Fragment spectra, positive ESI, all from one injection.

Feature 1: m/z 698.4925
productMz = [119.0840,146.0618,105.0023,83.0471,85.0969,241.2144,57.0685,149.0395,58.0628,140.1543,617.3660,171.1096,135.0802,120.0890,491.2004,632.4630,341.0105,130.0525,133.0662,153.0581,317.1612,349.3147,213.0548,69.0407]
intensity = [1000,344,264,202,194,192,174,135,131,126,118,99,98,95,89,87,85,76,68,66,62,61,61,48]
ion = ["C9H11+","","","","","C15H29O2+","C4H9+","","","","","","C9H11O+","","","C41H62NO4+ (loss of CH6O3)","","","","","","","C13H9O3+",""]
ID: Best ion formula, uncertain: C42H68NO7+. This scan alone may not settle the call. Observed at 3.3 min.
Ranked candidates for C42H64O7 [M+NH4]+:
0.21 CCCCCCCCCCCCCCCCCC(=O)OCC(O)C1OC(c2ccc(C)c(C)c2)OC2COC(c3ccc(C)c(C)c3)OC21
0.79 other

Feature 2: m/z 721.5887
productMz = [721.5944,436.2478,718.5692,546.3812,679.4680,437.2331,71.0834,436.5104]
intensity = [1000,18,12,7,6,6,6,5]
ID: Best ion formula, uncertain: C51H77O2+. This scan alone may not settle the call. Observed at 3.4 min.

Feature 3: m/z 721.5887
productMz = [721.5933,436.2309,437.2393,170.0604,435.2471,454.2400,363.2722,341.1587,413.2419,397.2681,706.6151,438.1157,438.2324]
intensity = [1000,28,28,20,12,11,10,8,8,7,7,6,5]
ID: Best ion formula, uncertain: C51H77O2+. This scan alone may not settle the call. Observed at 3.4 min.

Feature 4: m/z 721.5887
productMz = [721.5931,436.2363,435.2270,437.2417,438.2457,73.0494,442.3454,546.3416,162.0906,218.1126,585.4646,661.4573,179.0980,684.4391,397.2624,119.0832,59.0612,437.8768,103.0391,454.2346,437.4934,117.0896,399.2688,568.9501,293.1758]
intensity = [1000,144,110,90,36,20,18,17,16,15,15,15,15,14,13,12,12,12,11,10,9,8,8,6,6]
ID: Best ion formula, uncertain: C51H77O2+. This scan alone may not settle the call. Observed at 3.4 min.

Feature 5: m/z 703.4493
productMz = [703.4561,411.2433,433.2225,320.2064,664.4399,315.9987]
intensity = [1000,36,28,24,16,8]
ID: Best ion formula, uncertain: C42H64NaO7+. This scan alone may not settle the call. Observed at 3.4 min.

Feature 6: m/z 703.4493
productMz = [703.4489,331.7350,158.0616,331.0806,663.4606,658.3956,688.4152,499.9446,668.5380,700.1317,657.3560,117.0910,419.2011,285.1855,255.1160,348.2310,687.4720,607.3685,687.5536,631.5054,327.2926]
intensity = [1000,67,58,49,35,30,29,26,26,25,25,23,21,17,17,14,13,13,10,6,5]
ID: Best ion formula, uncertain: C42H64NaO7+. This scan alone may not settle the call. Observed at 3.4 min.

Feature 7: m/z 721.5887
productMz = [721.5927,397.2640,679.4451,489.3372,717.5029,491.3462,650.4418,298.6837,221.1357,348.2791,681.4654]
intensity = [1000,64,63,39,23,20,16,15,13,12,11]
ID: Best ion formula, uncertain: C51H77O2+. This scan alone may not settle the call. Observed at 3.4 min.

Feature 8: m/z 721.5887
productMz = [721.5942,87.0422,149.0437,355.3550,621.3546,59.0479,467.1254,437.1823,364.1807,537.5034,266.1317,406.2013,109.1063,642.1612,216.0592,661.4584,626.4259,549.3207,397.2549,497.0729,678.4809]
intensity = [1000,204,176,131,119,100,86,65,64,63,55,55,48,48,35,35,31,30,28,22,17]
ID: Best ion formula, uncertain: C51H77O2+. This scan alone may not settle the call. Observed at 3.4 min.

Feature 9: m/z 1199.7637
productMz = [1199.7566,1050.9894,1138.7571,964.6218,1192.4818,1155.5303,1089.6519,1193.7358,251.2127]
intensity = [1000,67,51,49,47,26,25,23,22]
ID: Best ion formula, uncertain: C73H108NaO12+. This scan alone may not settle the call. Observed at 3.4 min.

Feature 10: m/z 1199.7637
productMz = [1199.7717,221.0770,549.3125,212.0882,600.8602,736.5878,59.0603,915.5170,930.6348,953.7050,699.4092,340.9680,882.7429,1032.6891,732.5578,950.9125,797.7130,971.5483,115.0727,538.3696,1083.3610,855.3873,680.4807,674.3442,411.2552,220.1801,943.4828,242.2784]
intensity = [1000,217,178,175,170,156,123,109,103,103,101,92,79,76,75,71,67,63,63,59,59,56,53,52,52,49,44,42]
ion = ["C73H108NaO12+ (precursor)","C10H14NaO4+","","","","","","","","","","","","","","","","","","","","","","","","","",""]
ID: [M+Na]+ of C73H108O12, probably Antioxidant 1010, CC(C)(C)c1cc(CCC(=O)OCC(COC(=O)CCc2cc(C(C)(C)C)c(O)c(C(C)(C)C)c2)(COC(=O)CCc2cc(C(C)(C)C)c(O)c(C(C)(C)C)c2)COC(=O)CCc2cc(C(C)(C)C)c(O)c(C(C)(C)C)c2)cc(C(C)(C)C)c1O. Likely class: Carboxylic acids and derivatives. This scan alone may not settle the call. Observed at 3.5 min.
Ranked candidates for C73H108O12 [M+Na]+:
0.86 Antioxidant 1010, CC(C)(C)c1cc(CCC(=O)OCC(COC(=O)CCc2cc(C(C)(C)C)c(O)c(C(C)(C)C)c2)(COC(=O)CCc2cc(C(C)(C)C)c(O)c(C(C)(C)C)c2)COC(=O)CCc2cc(C(C)(C)C)c(O)c(C(C)(C)C)c2)cc(C(C)(C)C)c1O
0.14 other

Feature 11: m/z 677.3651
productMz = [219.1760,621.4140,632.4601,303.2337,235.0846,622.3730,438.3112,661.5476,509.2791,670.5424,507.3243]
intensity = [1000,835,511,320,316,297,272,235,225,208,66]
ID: Best ion formula, uncertain: C41H49N4O5+. This scan alone may not settle the call. Observed at 3.5 min.

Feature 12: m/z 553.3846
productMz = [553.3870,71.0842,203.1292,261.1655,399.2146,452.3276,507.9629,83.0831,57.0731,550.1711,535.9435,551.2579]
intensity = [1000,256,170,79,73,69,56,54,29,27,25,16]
ion = ["C33H54NaO5+ (precursor)","C5H11+","C10H19O4+","C20H21+","C22H32NaO5+","","","","","","",""]
ID: [M+Na]+ of C33H54O5; probably vitamin e succinate, Cc1c(C)c2c(c(C)c1OC(=O)CCC(=O)O)CCC(C)(CCCC(C)CCCC(C)CCCC(C)C)O2 or a near isomer. Likely class: Prenol lipids. This scan alone may not settle the call. Observed at 3.5 min.
Ranked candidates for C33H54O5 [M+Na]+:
0.71 vitamin e succinate, Cc1c(C)c2c(c(C)c1OC(=O)CCC(=O)O)CCC(C)(CCCC(C)CCCC(C)CCCC(C)C)O2
0.29 other

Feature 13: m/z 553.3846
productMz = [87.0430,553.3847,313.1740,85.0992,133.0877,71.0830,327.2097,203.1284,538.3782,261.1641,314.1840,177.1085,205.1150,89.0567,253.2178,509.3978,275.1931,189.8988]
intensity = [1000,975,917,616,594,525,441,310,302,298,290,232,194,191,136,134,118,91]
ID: Best ion formula, uncertain: C33H54NaO5+. This scan alone may not settle the call. Observed at 3.5 min.

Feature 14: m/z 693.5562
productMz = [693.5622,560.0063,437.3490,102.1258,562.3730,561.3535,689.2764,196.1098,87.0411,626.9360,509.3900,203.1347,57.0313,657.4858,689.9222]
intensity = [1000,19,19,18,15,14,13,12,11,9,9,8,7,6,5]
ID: Best ion formula, uncertain: C40H78NaO7+. This scan alone may not settle the call. Observed at 3.5 min.

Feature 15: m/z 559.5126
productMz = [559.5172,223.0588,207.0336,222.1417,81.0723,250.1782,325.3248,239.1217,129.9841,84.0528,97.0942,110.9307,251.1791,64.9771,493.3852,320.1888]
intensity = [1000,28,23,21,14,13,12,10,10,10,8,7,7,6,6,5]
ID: Composition C34H68N2NaO2+; not identified further. Another ion of the same compound would help confirm this. Observed at 3.6 min.

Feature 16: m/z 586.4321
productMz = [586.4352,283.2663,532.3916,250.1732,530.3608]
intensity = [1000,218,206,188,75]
ion = ["C36H61NO3P+ (precursor)","","C32H55NO3P+ (loss of C4H6)","",""]
ID: Likely formula C36H60NO3P ([M+H]+, ion C36H61NO3P+). Likely class: Benzene and substituted derivatives. This scan alone may not settle the call. Observed at 3.6 min.

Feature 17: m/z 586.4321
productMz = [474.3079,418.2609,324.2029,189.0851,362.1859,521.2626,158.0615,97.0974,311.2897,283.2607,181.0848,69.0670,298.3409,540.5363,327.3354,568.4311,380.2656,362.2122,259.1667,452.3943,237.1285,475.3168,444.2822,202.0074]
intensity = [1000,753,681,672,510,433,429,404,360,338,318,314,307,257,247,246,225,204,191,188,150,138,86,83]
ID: Best ion formula, uncertain: C36H61NO3P+. This scan alone may not settle the call. Observed at 3.6 min.

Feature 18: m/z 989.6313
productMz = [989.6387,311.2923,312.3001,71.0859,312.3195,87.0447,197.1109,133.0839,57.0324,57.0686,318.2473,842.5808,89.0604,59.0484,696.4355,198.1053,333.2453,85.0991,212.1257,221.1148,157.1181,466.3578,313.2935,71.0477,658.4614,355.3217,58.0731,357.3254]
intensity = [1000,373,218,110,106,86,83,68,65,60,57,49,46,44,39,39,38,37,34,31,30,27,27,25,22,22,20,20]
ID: Fragments with one fitting formula: 89.0604 C4H9O2+, 87.0447 C4H7O2+, 71.0859 C5H11+, 59.0484 C3H7O+, 57.0686 C4H9+, 57.0324 C3H5O+. Observed at 3.6 min.

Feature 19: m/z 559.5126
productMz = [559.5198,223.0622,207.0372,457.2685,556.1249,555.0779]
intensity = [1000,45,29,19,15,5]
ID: Composition C34H68N2NaO2+; not identified further. Another ion of the same compound would help confirm this. Observed at 3.7 min.

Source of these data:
Source: Antarctic bacteria
Instrument: Agilent QTOF
Sample: treatment: sodium nitroprusside (SNP)
Title: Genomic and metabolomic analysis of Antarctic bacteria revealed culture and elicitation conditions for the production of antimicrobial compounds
Tags: Metabolome, Antarctic, Bacteria
Accession: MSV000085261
